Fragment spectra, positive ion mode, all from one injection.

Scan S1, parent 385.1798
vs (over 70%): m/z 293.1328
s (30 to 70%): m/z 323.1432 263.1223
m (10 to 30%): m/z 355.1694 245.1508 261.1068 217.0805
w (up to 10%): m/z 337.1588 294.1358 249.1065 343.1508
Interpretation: Tentatively COCN(CO)c1nc(N(CO)COC)nc(N(COC)COC)n1 (C13H26N6O6, [M+Na]+). (p = 0.51). Retention time: 3.5 min.
Fragment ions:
  217.0805 = C6H11N5O4+•
  245.1508 = C12H17N6+
  249.1065 = C8H14N6NaO2+
  293.1328 = C10H18N6NaO3+ loss of C3H8O3
  323.1432 = C11H20N6NaO4+ loss of C2H6O2
  337.1588 = C12H22N6NaO4+ loss of CH4O2
  355.1694 = C12H24N6NaO5+ loss of CH2O
Candidates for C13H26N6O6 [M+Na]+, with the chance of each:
  COCN(CO)c1nc(N(CO)COC)nc(N(COC)COC)n1: 0.51
  COCN(COC)c1nc(N(CO)CO)nc(N(COC)COC)n1: 0.10
  something else: 0.39

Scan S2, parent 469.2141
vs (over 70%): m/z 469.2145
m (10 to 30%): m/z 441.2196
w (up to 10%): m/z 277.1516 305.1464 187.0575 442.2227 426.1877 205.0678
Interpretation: Best ion formula, uncertain: C20H34N2NaO9+. (p = 0.57). Retention time: 3.5 min.
Fragment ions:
  187.0575 = C6H12NaO5+
  205.0678 = C6H14NaO6+
  277.1516 = C13H22N2NaO3+
  305.1464 = C14H22N2NaO4+
  441.2196 = C19H34N2NaO8+ loss of CO
  469.2145 = precursor

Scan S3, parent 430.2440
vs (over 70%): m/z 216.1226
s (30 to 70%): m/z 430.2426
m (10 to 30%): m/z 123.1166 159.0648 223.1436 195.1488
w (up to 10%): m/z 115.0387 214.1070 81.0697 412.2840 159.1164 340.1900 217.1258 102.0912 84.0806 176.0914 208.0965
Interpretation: [M+H]+ of C21H35NO8, probably COC(=O)CCC(=O)OCCN1C(C)(C)CC(OC(=O)CCC(=O)OC)CC1(C)C. (p = 0.74). Retention time: 3.5 min.
Fragment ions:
  81.0697 = C6H9+
  84.0806 = C5H10N+ tetrahydropyridinium (piperidine type)
  102.0912 = C5H12NO+
  115.0387 = C5H7O3+ (piece *C(=O)CCC(=O)OC)
  123.1166 = C9H15+
  159.0648 = C7H11O4+ (piece *CCOC(=O)CCC(=O)OC)
  159.1164 = C12H15+
  176.0914 = C7H14NO4+
  208.0965 = C11H14NO3+
  214.1070 = C10H16NO4+
  216.1226 = C10H18NO4+
  340.1900 = C21H26NO3+ loss of H10O5
  430.2426 = precursor
Candidates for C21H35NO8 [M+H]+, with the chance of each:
  COC(=O)CCC(=O)OCCN1C(C)(C)CC(OC(=O)CCC(=O)OC)CC1(C)C: 0.74
  something else: 0.26

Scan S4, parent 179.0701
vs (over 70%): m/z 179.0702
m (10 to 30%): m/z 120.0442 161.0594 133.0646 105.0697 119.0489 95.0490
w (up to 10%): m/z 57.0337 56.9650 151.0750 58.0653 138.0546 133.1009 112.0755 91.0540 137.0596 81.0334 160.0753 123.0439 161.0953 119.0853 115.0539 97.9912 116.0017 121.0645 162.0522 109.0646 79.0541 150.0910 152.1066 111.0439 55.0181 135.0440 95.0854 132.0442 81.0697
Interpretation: Ion C10H11O3+, likely [M+H]+ of C10H10O3; structure open. (p = 0.87). Retention time: 3.4 min.
Fragment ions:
  55.0181 = C3H3O+
  57.0337 = C3H5O+
  79.0541 = C6H7+
  81.0334 = C5H5O+ loss of C5H6O2
  81.0697 = C6H9+ loss of C4H2O3
  91.0540 = C7H7+ loss of C3H4O3
  95.0490 = C6H7O+ loss of C4H4O2
  95.0854 = C7H11+ loss of C3O3
  105.0697 = C8H9+ loss of C2H2O3
  109.0646 = C7H9O+ loss of C3H2O2
  111.0439 = C6H7O2+ loss of C4H4O
  115.0539 = C9H7+ loss of CH2O2 + H2O
  119.0489 = C8H7O+ loss of C2H4O2
  121.0645 = C8H9O+ loss of C2H2O2
  123.0439 = C7H7O2+ loss of C3H4O
  133.0646 = C9H9O+ loss of CH2O2
  135.0440 = C8H7O2+ loss of C2H4O
  137.0596 = C8H9O2+ loss of C2H2O
  151.0750 = C9H11O2+ loss of CO
  161.0594 = C10H9O2+ loss of H2O
  179.0702 = precursor

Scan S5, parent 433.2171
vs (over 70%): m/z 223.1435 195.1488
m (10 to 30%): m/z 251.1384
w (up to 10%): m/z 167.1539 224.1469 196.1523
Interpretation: Ranked ion formulas (unconfirmed): C19H33N2O9+ 0.78. Assuming C19H33N2O9+: main product ions: 251.1384 C13H19N2O3+, 223.1435 C12H19N2O2+, 195.1488 C11H19N2O+, 167.1539 C10H19N2+. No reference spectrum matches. Retention time: 3.4 min.

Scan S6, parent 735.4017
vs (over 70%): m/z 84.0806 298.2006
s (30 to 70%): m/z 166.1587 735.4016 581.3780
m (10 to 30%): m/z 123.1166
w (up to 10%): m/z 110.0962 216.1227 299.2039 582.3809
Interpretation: Low-mass fragments fit 166.1587 C11H20N+, 123.1166 C9H15+, 110.0962 C7H12N+, 84.0806 C5H10N+. No formula scored well. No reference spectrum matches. Retention time: 3.4 min.

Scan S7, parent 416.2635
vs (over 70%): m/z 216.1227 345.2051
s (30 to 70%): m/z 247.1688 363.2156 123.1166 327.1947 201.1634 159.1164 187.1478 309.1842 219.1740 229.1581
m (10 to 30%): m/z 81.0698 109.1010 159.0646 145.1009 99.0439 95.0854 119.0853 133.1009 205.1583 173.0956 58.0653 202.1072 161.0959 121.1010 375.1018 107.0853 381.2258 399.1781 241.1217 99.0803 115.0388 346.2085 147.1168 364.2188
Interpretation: Best ion formula, uncertain: C21H38NO7+. (p = 0.78). Retention time: 3.5 min.
Fragment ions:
  81.0698 = C6H9+
  95.0854 = C7H11+
  99.0439 = C5H7O2+
  99.0803 = C6H11O+
  107.0853 = C8H11+
  109.1010 = C8H13+
  115.0388 = C5H7O3+
  119.0853 = C9H11+
  123.1166 = C9H15+
  133.1009 = C10H13+
  145.1009 = C11H13+
  147.1168 = C11H15+
  159.0646 = C7H11O4+
  159.1164 = C12H15+
  161.0959 = C11H13O+
  173.0956 = C12H13O+
  187.1478 = C14H19+
  201.1634 = C15H21+
  202.1072 = C9H16NO4+
  205.1583 = C14H21O+
  216.1227 = C10H18NO4+
  219.1740 = C15H23O+
  327.1947 = C21H27O3+ loss of H11NO4
  345.2051 = C21H29O4+ loss of H9NO3
  363.2156 = C21H31O5+ loss of 2 H2O + NH3
  381.2258 = C21H33O6+ loss of H2O + NH3

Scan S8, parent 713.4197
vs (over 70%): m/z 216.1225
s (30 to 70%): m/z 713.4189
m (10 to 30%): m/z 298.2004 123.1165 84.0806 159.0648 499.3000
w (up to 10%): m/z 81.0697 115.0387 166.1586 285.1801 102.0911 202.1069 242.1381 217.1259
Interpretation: Best ion formula, uncertain: C36H61N2O12+. (p = 0.67). Retention time: 3.4 min.
Fragment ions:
  81.0697 = C6H9+
  84.0806 = C5H10N+
  102.0911 = C5H12NO+
  115.0387 = C5H7O3+
  123.1165 = C9H15+
  159.0648 = C7H11O4+
  166.1586 = C11H20N+
  202.1069 = C9H16NO4+
  216.1225 = C10H18NO4+
  242.1381 = C12H20NO4+
  285.1801 = C14H25N2O4+
  298.2004 = C16H28NO4+
  499.3000 = C25H43N2O8+
  713.4189 = precursor

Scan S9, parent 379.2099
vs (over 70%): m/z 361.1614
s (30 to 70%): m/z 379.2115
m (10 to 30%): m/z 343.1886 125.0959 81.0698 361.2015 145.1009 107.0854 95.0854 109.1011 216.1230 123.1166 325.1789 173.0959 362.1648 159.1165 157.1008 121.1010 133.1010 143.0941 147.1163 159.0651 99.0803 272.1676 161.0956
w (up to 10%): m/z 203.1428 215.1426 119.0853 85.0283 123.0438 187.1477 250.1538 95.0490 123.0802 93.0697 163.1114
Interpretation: Best ion formula, uncertain: C21H31O6+. This scan alone may not settle the call. (p = 0.86). Retention time: 3.5 min.
Fragment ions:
  81.0698 = C6H9+
  85.0283 = C4H5O2+
  93.0697 = C7H9+
  95.0490 = C6H7O+
  95.0854 = C7H11+
  99.0803 = C6H11O+
  107.0854 = C8H11+
  109.1011 = C8H13+
  119.0853 = C9H11+
  123.0438 = C7H7O2+
  123.0802 = C8H11O+
  123.1166 = C9H15+
  125.0959 = C8H13O+
  133.1010 = C10H13+
  145.1009 = C11H13+
  147.1163 = C11H15+
  157.1008 = C12H13+
  159.0651 = C7H11O4+
  159.1165 = C12H15+
  161.0956 = C11H13O+
  163.1114 = C11H15O+
  173.0959 = C12H13O+
  187.1477 = C14H19+
  203.1428 = C14H19O+
  215.1426 = C15H19O+
  325.1789 = C21H25O3+ loss of 3 H2O
  361.2015 = C21H29O5+ loss of H2O
  379.2115 = precursor

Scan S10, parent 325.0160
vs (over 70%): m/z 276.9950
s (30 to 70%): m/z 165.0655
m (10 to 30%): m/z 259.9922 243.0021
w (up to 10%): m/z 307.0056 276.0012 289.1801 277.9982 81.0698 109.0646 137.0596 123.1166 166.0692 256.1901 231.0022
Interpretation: Low-mass fragments fit 123.1166 C9H15+, 109.0646 C7H9O+, 81.0698 C6H9+. No formula scored well. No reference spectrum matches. Retention time: 3.5 min.

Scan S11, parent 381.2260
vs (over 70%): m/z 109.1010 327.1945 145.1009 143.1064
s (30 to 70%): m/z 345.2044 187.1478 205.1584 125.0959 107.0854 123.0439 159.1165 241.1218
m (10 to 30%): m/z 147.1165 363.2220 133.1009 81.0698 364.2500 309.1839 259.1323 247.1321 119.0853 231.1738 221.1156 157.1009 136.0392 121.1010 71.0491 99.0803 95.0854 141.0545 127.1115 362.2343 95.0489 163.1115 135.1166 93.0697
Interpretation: Mass differences fit 2 H2O to 345.2044, 3 H2O to 327.1945. Low-mass fragments fit 163.1115 C11H15O+, 159.1165 C12H15+, 157.1009 C12H13+, 147.1165 C11H15+, 145.1009 C11H13+, 143.1064 C8H15O2+, 141.0545 C7H9O3+, 135.1166 C10H15+, 133.1009 C10H13+, 127.1115 C8H15O+, 125.0959 C8H13O+, 123.0439 C7H7O2+, 119.0853 C9H11+, 109.1010 C8H13+, 107.0854 C8H11+, 99.0803 C6H11O+, 95.0854 C7H11+, 95.0489 C6H7O+, 93.0697 C7H9+, 81.0698 C6H9+, 71.0491 C4H7O+. No formula scored well. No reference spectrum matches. Retention time: 3.4 min.

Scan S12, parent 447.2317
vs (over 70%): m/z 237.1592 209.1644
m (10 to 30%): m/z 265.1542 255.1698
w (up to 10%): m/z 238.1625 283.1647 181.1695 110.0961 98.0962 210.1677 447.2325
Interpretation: Low-mass fragments fit 110.0961 C7H12N+, 98.0962 C6H12N+. Ranked ion formulas (unconfirmed): C20H35N2O9+ 0.31. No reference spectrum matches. Retention time: 3.4 min.

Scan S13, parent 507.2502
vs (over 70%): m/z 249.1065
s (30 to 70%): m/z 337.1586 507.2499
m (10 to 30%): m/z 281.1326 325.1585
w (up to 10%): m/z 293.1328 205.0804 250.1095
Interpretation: No formula scored well. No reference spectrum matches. Retention time: 3.4 min.

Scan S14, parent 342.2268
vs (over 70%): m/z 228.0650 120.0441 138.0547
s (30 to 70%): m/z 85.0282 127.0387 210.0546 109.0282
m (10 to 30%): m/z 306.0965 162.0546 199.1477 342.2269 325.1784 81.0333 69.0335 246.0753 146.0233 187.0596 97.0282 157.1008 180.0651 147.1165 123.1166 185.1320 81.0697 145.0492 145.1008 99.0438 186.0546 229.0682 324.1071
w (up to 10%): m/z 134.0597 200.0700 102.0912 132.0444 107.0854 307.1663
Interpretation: Best ion formula, uncertain: C18H32NO5+. (p = 0.57). Retention time: 3.5 min.
Fragment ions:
  69.0335 = C4H5O+
  81.0333 = C5H5O+
  81.0697 = C6H9+
  85.0282 = C4H5O2+
  97.0282 = C5H5O2+
  99.0438 = C5H7O2+
  102.0912 = C5H12NO+
  107.0854 = C8H11+
  109.0282 = C6H5O2+
  120.0441 = C7H6NO+
  123.1166 = C9H15+
  127.0387 = C6H7O3+
  132.0444 = C8H6NO+
  134.0597 = C8H8NO+
  138.0547 = C7H8NO2+
  145.0492 = C6H9O4+
  145.1008 = C11H13+
  147.1165 = C11H15+
  157.1008 = C12H13+
  162.0546 = C9H8NO2+
  180.0651 = C9H10NO3+
  185.1320 = C14H17+
  187.0596 = C8H11O5+
  199.1477 = C15H19+
  342.2269 = precursor

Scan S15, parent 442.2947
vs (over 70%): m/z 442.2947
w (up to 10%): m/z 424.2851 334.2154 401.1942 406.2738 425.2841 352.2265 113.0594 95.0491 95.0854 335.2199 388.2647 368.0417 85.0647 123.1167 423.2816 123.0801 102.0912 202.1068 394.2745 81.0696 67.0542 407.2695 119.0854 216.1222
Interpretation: Ion C27H40NO4+, likely [M+H]+ of C27H39NO4; structure open. (p = 0.72). Retention time: 3.5 min.
Fragment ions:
  67.0542 = C5H7+
  81.0696 = C6H9+
  85.0647 = C5H9O+
  95.0491 = C6H7O+
  95.0854 = C7H11+
  102.0912 = C5H12NO+
  113.0594 = C6H9O2+
  119.0854 = C9H11+
  123.0801 = C8H11O+
  123.1167 = C9H15+
  202.1068 = C9H16NO4+
  216.1222 = C10H18NO4+
  352.2265 = C23H30NO2+ loss of C4H10O2
  394.2745 = C26H36NO2+ loss of CH4O2
  406.2738 = C27H36NO2+ loss of 2 H2O
  424.2851 = C27H38NO3+ loss of H2O
  442.2947 = precursor

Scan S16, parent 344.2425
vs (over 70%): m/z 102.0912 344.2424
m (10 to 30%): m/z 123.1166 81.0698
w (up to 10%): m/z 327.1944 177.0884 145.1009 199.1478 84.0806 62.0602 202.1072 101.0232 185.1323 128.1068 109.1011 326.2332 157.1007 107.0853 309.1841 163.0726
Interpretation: Ion C18H34NO5+, likely [M+H]+ of C18H33NO5; structure open. Likely class: Fatty Acyls. This scan alone may not settle the call. (p = 0.92). Retention time: 3.4 min.
Fragment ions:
  62.0602 = C2H8NO+
  81.0698 = C6H9+
  84.0806 = C5H10N+
  101.0232 = C4H5O3+
  102.0912 = C5H12NO+
  107.0853 = C8H11+
  109.1011 = C8H13+
  123.1166 = C9H15+
  128.1068 = C7H14NO+
  145.1009 = C11H13+
  157.1007 = C12H13+
  185.1323 = C14H17+
  199.1478 = C15H19+
  202.1072 = C9H16NO4+
  344.2424 = precursor
Candidates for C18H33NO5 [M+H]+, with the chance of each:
  CC(C)OC(=O)CCC(=O)OCCN1C(C)(C)CC(O)CC1(C)C (in silico): 0.07
  COC(C)C(=O)CCC(=O)OCCN1C(C)(C)CC(O)CC1(C)C: 0.05
  CCCOC(=O)CCC(=O)OCCN1C(C)(C)CC(O)CC1(C)C (in silico): 0.04
  something else: 0.84

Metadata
Species: Alternaria
Mass spectrometer: Q Exactive
Study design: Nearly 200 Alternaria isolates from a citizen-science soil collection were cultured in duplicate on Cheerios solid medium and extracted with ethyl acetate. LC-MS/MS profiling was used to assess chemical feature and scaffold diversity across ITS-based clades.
Material: fungal culture extract
Method: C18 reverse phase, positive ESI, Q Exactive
Extract: ethyl acetate
Time: 3 weeks
Title: Chemical and Genetic Fungal Diversity
